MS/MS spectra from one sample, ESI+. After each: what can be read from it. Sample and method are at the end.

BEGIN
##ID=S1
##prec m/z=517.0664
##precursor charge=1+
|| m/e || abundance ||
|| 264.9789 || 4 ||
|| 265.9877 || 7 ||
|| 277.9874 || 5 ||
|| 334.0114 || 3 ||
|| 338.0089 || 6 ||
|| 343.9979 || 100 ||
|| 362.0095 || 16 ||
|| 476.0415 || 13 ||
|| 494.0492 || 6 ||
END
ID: Ranked ion formulas (unconfirmed): C21H17N4O10S+ 0.08. Retention 3.4 min.

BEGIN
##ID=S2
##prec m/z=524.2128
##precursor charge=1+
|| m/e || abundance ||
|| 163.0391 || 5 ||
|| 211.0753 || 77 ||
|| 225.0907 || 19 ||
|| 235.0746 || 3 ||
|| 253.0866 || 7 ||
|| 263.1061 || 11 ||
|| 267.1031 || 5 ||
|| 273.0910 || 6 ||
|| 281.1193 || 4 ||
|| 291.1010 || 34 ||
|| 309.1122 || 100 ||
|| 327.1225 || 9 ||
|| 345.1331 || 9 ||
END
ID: C25H34NO11+; most likely C25H30O11 as [M+NH4]+. No structure assigned. Some main peaks are unassigned, so the spectrum may be mixed. Retention 3.2 min.

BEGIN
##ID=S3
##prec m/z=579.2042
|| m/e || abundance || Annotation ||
|| 123.0443 || 30 || C7H7O2+ ||
|| 127.0392 || 79 || C6H7O3+ ||
|| 139.0390 || 44 || C7H7O3+ ||
|| 151.0392 || 6 || C8H7O3+ ||
|| 163.0390 || 37 || C9H7O3+ ||
|| 165.0549 || 10 || C9H9O3+ ||
|| 247.0600 || 28 || C13H11O5+ ||
|| 259.0601 || 23 || C14H11O5+ ||
|| 271.0602 || 32 || C15H11O5+ ||
|| 275.0549 || 33 || C14H11O6+ ||
|| 283.0604 || 10 || C16H11O5+ ||
|| 287.0551 || 40 || C15H11O6+ ||
|| 289.0707 || 30 || C15H13O6+ ||
|| 291.0862 || 33 || C15H15O6+ ||
|| 299.0539 || 6 ||  ||
|| 301.0710 || 31 || C16H13O6+ ||
|| 303.0864 || 5 || C16H15O6+ ||
|| 409.0919 || 64 ||  ||
|| 417.1498 || 7 ||  ||
|| 421.0923 || 6 ||  ||
|| 427.1029 || 18 ||  ||
|| 579.2062 || 100 || C26H36NaO13+ precursor ||
END
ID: Ion formula probably C26H36NaO13+. Confidence 0.63. Retention 3.8 min.

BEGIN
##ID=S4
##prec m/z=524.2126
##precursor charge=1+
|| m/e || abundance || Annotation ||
|| 148.9292 || 3 ||  ||
|| 211.0753 || 97 || C14H11O2+ ||
|| 223.0758 || 5 || C15H11O2+ ||
|| 225.0909 || 24 || C15H13O2+ ||
|| 249.0889 || 4 ||  ||
|| 253.0853 || 8 || C16H13O3+ ||
|| 263.1067 || 19 || C18H15O2+ ||
|| 267.1012 || 5 || C17H15O3+ ||
|| 273.0919 || 8 || C19H13O2+ ||
|| 281.1173 || 3 ||  ||
|| 291.1015 || 42 ||  ||
|| 309.1122 || 100 ||  ||
|| 327.1226 || 12 || C19H19O5+ ||
|| 345.1331 || 11 || C19H21O6+ ||
END
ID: C25H34NO11+; most likely C25H30O11 as [M+NH4]+. No structure assigned. Class: Diarylheptanoids. Confidence 0.99. Retention 3.2 min.

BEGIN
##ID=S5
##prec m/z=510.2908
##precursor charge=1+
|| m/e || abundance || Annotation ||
|| 97.0291 || 4 ||  ||
|| 115.0393 || 13 || C5H7O3+ ||
|| 133.0497 || 13 || C5H9O4+ ||
|| 135.1170 || 7 || C10H15+ ||
|| 153.1275 || 100 || C10H17O+ ||
|| 510.2913 || 12 || C23H44NO11+ precursor ||
END
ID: Ion formula probably C23H44NO11+. Confidence 0.61. Retention 4.5 min.

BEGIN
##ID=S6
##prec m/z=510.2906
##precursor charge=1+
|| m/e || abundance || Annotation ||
|| 97.0289 || 5 || C5H5O2+ ||
|| 115.0393 || 14 || C5H7O3+ ||
|| 133.0497 || 13 || C5H9O4+ ||
|| 135.1171 || 7 || C10H15+ ||
|| 153.1274 || 100 || C10H17O+ ||
|| 510.2917 || 11 || C23H44NO11+ precursor ||
END
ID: Ion formula probably C23H44NO11+. Confidence 0.61. Retention 4.5 min.

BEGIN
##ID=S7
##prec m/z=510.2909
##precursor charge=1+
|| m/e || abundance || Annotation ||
|| 87.0446 || 3 ||  ||
|| 97.0288 || 5 || C5H5O2+ ||
|| 115.0394 || 13 || C5H7O3+ ||
|| 133.0497 || 12 || C5H9O4+ ||
|| 135.1170 || 7 || C10H15+ ||
|| 153.1275 || 100 || C10H17O+ ||
|| 510.2899 || 13 || C23H44NO11+ precursor ||
END
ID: Ion formula probably C23H44NO11+. Confidence 0.61. Retention 4.6 min.

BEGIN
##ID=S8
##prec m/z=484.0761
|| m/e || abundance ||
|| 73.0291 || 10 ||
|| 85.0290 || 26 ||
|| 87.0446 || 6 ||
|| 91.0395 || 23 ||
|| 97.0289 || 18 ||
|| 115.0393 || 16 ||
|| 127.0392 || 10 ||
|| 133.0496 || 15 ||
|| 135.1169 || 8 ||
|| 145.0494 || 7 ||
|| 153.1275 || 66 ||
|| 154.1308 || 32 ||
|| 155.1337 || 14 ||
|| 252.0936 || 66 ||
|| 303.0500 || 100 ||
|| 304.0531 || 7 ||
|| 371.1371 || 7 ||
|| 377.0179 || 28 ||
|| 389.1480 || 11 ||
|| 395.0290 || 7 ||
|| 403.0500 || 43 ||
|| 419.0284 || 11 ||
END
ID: Ranked ion formulas (unconfirmed): C13H24N3NaO11PS+ 0.18. Fragments with one fitting formula: 153.1275 C10H17O+, 135.1169 C10H15+, 127.0392 C6H7O3+, 115.0393 C5H7O3+, 97.0289 C5H5O2+, 91.0395 C3H7O3+, 87.0446 C4H7O2+, 85.0290 C4H5O2+, 73.0291 C3H5O2+. Retention 4.5 min.

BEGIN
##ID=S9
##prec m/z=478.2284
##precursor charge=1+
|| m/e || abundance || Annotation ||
|| 69.0343 || 12 || C4H5O+ ||
|| 73.0292 || 11 || C3H5O2+ ||
|| 85.0290 || 33 || C4H5O2+ ||
|| 87.0447 || 9 || C4H7O2+ ||
|| 97.0290 || 30 || C5H5O2+ ||
|| 107.0495 || 100 || C7H7O+ ||
|| 115.0393 || 50 || C5H7O3+ ||
|| 127.0391 || 17 || C6H7O3+ ||
|| 133.0497 || 63 || C5H9O4+ ||
|| 145.0498 || 32 || C6H9O4+ ||
|| 147.0442 || 43 || C9H7O2+ ||
|| 149.0601 || 19 || C9H9O2+ ||
|| 149.0963 || 77 || C10H13O+ ||
|| 150.0764 || 12 || C5H12NO4+ ||
|| 163.0391 || 11 || C9H7O3+ ||
|| 173.0604 || 12 || C11H9O2+ ||
|| 173.0965 || 10 || C12H13O+ ||
|| 184.0738 || 9 ||  ||
|| 191.1069 || 11 || C12H15O2+ ||
|| 215.1062 || 19 || C14H15O2+ ||
|| 233.1172 || 10 || C14H17O3+ ||
|| 275.1279 || 11 ||  ||
END
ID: Tentatively CC(CCc1ccc(O)cc1)OC1OC(COC2OC(CO)C(O)C2O)C(O)C(O)C1O or a related isomer (C21H32O11, [M+NH4]+). Class: Fatty Acyls. Confidence 0.66. Retention 3.7 min.
Candidates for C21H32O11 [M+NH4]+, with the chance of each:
  CC(CCc1ccc(O)cc1)OC1OC(COC2OC(CO)C(O)C2O)C(O)C(O)C1O (0.09)
  CC(CCc1ccc(O)cc1)OC1OC(COC2OCC(O)C(O)C2O)C(O)C(O)C1O (0.06)
  something else (0.85)

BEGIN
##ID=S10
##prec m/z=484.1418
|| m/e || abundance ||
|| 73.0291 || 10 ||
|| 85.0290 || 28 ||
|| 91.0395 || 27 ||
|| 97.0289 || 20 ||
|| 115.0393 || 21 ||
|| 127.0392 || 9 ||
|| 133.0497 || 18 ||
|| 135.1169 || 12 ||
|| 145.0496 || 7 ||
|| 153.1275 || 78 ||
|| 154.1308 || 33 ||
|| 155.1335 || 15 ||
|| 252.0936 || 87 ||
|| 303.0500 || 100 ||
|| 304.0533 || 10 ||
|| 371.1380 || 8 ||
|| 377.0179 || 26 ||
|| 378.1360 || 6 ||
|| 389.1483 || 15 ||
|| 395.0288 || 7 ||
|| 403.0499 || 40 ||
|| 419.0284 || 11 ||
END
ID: Ranked ion formulas (unconfirmed): C25H26NO7S+ 0.21. Fragments with one fitting formula: 135.1169 C10H15+, 127.0392 C6H7O3+, 115.0393 C5H7O3+, 97.0289 C5H5O2+, 91.0395 C3H7O3+, 85.0290 C4H5O2+, 73.0291 C3H5O2+. Retention 4.5 min.

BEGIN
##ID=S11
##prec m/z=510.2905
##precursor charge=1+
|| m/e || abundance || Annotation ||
|| 97.0289 || 5 || C5H5O2+ ||
|| 115.0393 || 15 || C5H7O3+ ||
|| 133.0496 || 14 || C5H9O4+ ||
|| 135.1170 || 9 || C10H15+ ||
|| 145.0497 || 3 ||  ||
|| 153.1275 || 100 || C10H17O+ ||
|| 510.2916 || 14 || C23H44NO11+ precursor ||
END
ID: Ion formula probably C23H44NO11+. Confidence 0.61. Retention 4.5 min.

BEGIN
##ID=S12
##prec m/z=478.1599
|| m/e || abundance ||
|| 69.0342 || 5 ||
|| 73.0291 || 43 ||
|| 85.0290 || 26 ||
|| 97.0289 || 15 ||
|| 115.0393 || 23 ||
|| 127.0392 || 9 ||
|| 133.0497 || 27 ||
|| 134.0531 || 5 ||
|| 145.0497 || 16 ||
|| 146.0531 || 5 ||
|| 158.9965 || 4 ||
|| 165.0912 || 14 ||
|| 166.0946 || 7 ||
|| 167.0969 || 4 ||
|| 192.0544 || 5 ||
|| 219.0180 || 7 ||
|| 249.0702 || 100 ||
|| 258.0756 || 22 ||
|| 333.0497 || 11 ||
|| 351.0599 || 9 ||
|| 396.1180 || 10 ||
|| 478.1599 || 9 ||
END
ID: Fragments with one fitting formula: 127.0392 C6H7O3+, 115.0393 C5H7O3+, 97.0289 C5H5O2+, 85.0290 C4H5O2+, 73.0291 C3H5O2+, 69.0342 C4H5O+. Retention 4.7 min.

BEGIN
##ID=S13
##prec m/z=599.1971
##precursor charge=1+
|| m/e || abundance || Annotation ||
|| 107.0495 || 100 || C7H7O+ hydroxybenzyl ||
|| 259.0602 || 19 || C14H11O5+ ||
|| 301.0705 || 29 || C16H13O6+ ||
|| 311.0905 || 18 || C18H15O5+ ||
|| 329.1022 || 34 || C18H17O6+ ||
|| 341.1022 || 47 || C19H17O6+ ||
|| 353.1019 || 62 ||  ||
|| 365.1018 || 41 ||  ||
|| 377.1025 || 17 ||  ||
|| 383.1123 || 68 ||  ||
|| 395.1126 || 80 ||  ||
|| 407.1125 || 67 ||  ||
|| 413.1229 || 30 ||  ||
|| 419.1123 || 63 || C24H19O7+ ||
|| 425.1231 || 27 ||  ||
|| 431.1335 || 64 || C22H23O9+ ||
|| 443.1339 || 19 ||  ||
|| 449.1230 || 49 || C25H21O8+ ||
|| 461.1257 || 37 ||  ||
|| 467.1340 || 20 || C25H23O9+ ||
|| 479.1339 || 28 || C26H23O9+ ||
|| 497.1446 || 36 || C26H25O10+ ||
END
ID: Likely Phloretin + C-Hex, C-Hex, O=C(CCc1ccc(O)cc1)c1c(O)c(C2OC(CO)C(O)C(O)C2O)c(O)c(C2OC(CO)C(O)C(O)C2O)c1O (C27H34O15, [M+H]+). Confidence 0.75. Retention 4.4 min.
Candidates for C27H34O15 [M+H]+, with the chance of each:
  Phloretin + C-Hex, C-Hex, O=C(CCc1ccc(O)cc1)c1c(O)c(C2OC(CO)C(O)C(O)C2O)c(O)c(C2OC(CO)C(O)C(O)C2O)c1O (0.75)
  O=C(CCc1cc(C2OC(CO)C(O)C(O)C2O)c(O)c(C2OC(CO)C(O)C(O)C2O)c1)c1c(O)cc(O)cc1O (0.04)
  something else (0.21)

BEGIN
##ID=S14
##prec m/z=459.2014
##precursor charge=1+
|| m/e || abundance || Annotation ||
|| 137.0598 || 100 || C8H9O2+ ||
|| 151.0755 || 10 || C9H11O2+ ||
|| 163.0753 || 8 || C10H11O2+ ||
|| 175.0755 || 23 || C11H11O2+ ||
|| 177.0549 || 10 || C10H9O3+ ||
|| 177.0909 || 7 || C11H13O2+ ||
|| 189.0911 || 9 || C12H13O2+ ||
|| 191.0703 || 8 || C11H11O3+ ||
|| 195.1017 || 28 || C11H15O3+ ||
|| 217.0861 || 9 || C13H13O3+ ||
|| 219.1017 || 11 || C13H15O3+ ||
|| 261.1123 || 14 || C15H17O4+ ||
|| 305.1144 || 7 ||  ||
|| 309.1118 || 8 || C19H17O4+ ||
|| 311.1277 || 10 || C19H19O4+ ||
|| 335.1275 || 9 ||  ||
|| 337.1437 || 11 || C21H21O4+ ||
|| 343.1545 || 7 || C20H23O5+ ||
|| 355.1545 || 15 || C21H23O5+ ||
|| 367.1542 || 17 || C22H23O5+ (C3H8O3 lost) ||
|| 411.1695 || 8 ||  ||
|| 423.1805 || 8 || C25H27O6+ (2 H2O lost) ||
END
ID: Ion formula probably C25H31O8+. Confidence 0.86. Retention 4.8 min.

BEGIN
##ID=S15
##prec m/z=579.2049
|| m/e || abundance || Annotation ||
|| 123.0443 || 17 || C7H7O2+ ||
|| 127.0392 || 62 || C6H7O3+ ||
|| 139.0391 || 30 || C7H7O3+ ||
|| 151.0392 || 4 || C8H7O3+ ||
|| 163.0391 || 21 || C9H7O3+ ||
|| 165.0546 || 5 || C9H9O3+ ||
|| 247.0602 || 15 || C13H11O5+ ||
|| 259.0601 || 8 || C14H11O5+ ||
|| 271.0601 || 22 || C15H11O5+ ||
|| 275.0550 || 24 || C14H11O6+ ||
|| 283.0604 || 6 || C16H11O5+ ||
|| 287.0550 || 25 || C15H11O6+ ||
|| 289.0707 || 22 || C15H13O6+ ||
|| 291.0863 || 23 || C15H15O6+ ||
|| 299.0555 || 4 || C16H11O6+ ||
|| 301.0709 || 18 || C16H13O6+ ||
|| 303.0862 || 4 || C16H15O6+ ||
|| 409.0919 || 36 ||  ||
|| 411.1081 || 4 ||  ||
|| 417.1529 || 8 || C20H26NaO8+ ||
|| 427.1027 || 11 ||  ||
|| 579.2054 || 100 || C26H36NaO13+ precursor ||
END
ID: Ion formula probably C26H36NaO13+. Confidence 0.63. Retention 3.9 min.

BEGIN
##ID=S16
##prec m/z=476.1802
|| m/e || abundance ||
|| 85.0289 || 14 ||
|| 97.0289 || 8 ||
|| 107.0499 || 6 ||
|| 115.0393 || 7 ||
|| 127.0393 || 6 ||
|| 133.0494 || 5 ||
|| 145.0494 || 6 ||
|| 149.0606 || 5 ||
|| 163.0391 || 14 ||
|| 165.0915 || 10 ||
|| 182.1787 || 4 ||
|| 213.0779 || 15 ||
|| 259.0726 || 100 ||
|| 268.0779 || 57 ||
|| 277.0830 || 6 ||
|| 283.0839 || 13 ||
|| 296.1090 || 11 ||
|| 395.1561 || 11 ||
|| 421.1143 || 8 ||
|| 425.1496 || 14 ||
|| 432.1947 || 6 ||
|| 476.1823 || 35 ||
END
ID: Fragments with one fitting formula: 127.0393 C6H7O3+, 115.0393 C5H7O3+, 107.0499 C7H7O+, 97.0289 C5H5O2+, 85.0289 C4H5O2+. Retention 3.9 min.

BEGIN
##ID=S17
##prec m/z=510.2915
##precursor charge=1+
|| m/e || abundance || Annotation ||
|| 81.0704 || 6 || C6H9+ ||
|| 85.0289 || 10 || C4H5O2+ ||
|| 97.0288 || 10 || C5H5O2+ ||
|| 107.0866 || 4 || C8H11+ ||
|| 115.0395 || 20 || C5H7O3+ ||
|| 133.0496 || 17 || C5H9O4+ ||
|| 135.1169 || 19 || C10H15+ ||
|| 137.0602 || 9 || C8H9O2+ ||
|| 145.0497 || 8 || C6H9O4+ ||
|| 151.0750 || 8 || C9H11O2+ ||
|| 153.1274 || 100 || C10H17O+ ||
|| 163.0762 || 6 || C10H11O2+ ||
|| 167.0708 || 5 || C9H11O3+ ||
|| 168.0736 || 7 ||  ||
|| 171.1379 || 7 || C10H19O2+ ||
|| 303.0505 || 5 ||  ||
|| 317.1378 || 5 ||  ||
|| 318.2155 || 5 ||  ||
|| 325.0369 || 23 ||  ||
|| 334.7045 || 6 ||  ||
|| 348.0767 || 8 ||  ||
|| 367.0471 || 9 ||  ||
END
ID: Ion formula probably C23H44NO11+. Confidence 0.61. Retention 4.6 min.

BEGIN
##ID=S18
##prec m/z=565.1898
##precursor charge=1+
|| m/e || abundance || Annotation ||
|| 163.0392 || 5 || C9H7O3+ ||
|| 164.0417 || 1 ||  ||
|| 185.0419 || 3 || C6H10NaO5+ ||
|| 205.0478 || 3 || C9H10NaO4+ ||
|| 206.0548 || 4 || C9H11NaO4+• ||
|| 368.1082 || 36 || C15H21NaO9+• ||
|| 369.1178 || 4 ||  ||
|| 403.1362 || 11 || C19H24NaO8+ ||
|| 565.1894 || 100 || C25H34NaO13+ precursor ||
END
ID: C25H34NaO13+; most likely C25H34O13 as [M+Na]+. No structure assigned. Confidence 0.98. Retention 3.8 min.
Candidates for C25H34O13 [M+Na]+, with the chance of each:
  COc1cc(C(O)C(CO)Oc2c(O)cc(CCCO)cc2OC2OC(CO)C(O)C(O)C2O)ccc1O (0.13)
  something else (0.87)

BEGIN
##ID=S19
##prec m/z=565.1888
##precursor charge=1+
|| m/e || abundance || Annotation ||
|| 185.0421 || 3 || C6H10NaO5+ ||
|| 205.0472 || 4 || C9H10NaO4+ ||
|| 206.0556 || 4 || C9H11NaO4+• ||
|| 207.0634 || 1 ||  ||
|| 368.0611 || 2 ||  ||
|| 368.1078 || 37 || C15H21NaO9+• ||
|| 369.1177 || 5 ||  ||
|| 403.1369 || 11 || C19H24NaO8+ ||
|| 565.1892 || 100 || C25H34NaO13+ precursor ||
END
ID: C25H34NaO13+; most likely C25H34O13 as [M+Na]+. No structure assigned. Confidence 0.99. Retention 4.0 min.
Candidates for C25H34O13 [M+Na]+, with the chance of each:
  COc1cc(C(O)C(CO)Oc2c(O)cc(CCCO)cc2OC2OC(CO)C(O)C(O)C2O)ccc1O (0.13)
  something else (0.87)

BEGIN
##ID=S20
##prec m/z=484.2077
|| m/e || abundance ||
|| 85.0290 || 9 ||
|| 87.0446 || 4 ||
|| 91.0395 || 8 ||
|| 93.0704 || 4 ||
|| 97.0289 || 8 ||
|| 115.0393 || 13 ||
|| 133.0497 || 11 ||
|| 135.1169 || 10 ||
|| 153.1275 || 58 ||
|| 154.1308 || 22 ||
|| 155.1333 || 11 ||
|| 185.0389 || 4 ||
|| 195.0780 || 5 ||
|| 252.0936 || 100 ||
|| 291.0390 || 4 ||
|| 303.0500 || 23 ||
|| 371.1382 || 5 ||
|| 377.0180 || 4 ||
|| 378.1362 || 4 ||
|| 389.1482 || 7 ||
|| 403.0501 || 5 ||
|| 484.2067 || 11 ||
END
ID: Fragments with one fitting formula: 135.1169 C10H15+, 115.0393 C5H7O3+, 97.0289 C5H5O2+, 91.0395 C3H7O3+, 85.0290 C4H5O2+. Retention 4.5 min.

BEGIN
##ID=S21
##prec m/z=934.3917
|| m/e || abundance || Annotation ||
|| 133.0497 || 22 || C5H9O4+ ||
|| 137.0596 || 6 || C8H9O2+ ||
|| 145.0496 || 34 || C6H9O4+ ||
|| 150.0761 || 5 || C5H12NO4+ ||
|| 163.0603 || 10 || C6H11O5+ ||
|| 165.0911 || 100 || C10H13O2+ ||
|| 180.0857 || 5 ||  ||
|| 223.0601 || 11 || C11H11O5+ ||
|| 241.0706 || 13 || C11H13O6+ ||
|| 243.1021 || 4 || C15H15O3+ ||
|| 259.0804 || 24 || C11H15O7+ ||
|| 261.1113 || 12 || C15H17O4+ ||
|| 277.0920 || 10 || C11H17O8+ ||
|| 279.1239 || 5 || C15H19O5+ ||
|| 295.1028 || 28 || C11H19O9+ ||
|| 303.0483 || 4 ||  ||
|| 476.2156 || 20 || C21H34NO11+ ||
|| 639.6131 || 5 ||  ||
|| 645.8387 || 4 ||  ||
|| 670.4581 || 5 ||  ||
|| 746.3608 || 8 || C35H56NO16+ ||
|| 810.4031 || 4 ||  ||
END
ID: Ion formula probably C42H64NO22+. Confidence 0.59. Retention 4.8 min.

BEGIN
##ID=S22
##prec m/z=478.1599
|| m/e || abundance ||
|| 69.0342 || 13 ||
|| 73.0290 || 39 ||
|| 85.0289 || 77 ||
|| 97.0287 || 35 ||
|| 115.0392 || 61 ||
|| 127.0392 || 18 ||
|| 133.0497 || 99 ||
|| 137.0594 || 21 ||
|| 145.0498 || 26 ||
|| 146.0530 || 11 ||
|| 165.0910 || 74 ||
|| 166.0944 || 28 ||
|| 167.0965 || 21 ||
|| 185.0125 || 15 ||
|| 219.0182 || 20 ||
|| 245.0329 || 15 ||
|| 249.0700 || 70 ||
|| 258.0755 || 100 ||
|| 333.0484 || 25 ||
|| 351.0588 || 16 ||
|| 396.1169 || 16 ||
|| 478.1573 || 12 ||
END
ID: Fragments with one fitting formula: 127.0392 C6H7O3+, 115.0392 C5H7O3+, 97.0287 C5H5O2+, 85.0289 C4H5O2+, 73.0290 C3H5O2+, 69.0342 C4H5O+. Retention 4.8 min.

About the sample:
Sample origin: Betula papyrifera
MS platform: Orbitrap Fusion
Setting: botanical garden, adult live plants
Material: stem
Dataset: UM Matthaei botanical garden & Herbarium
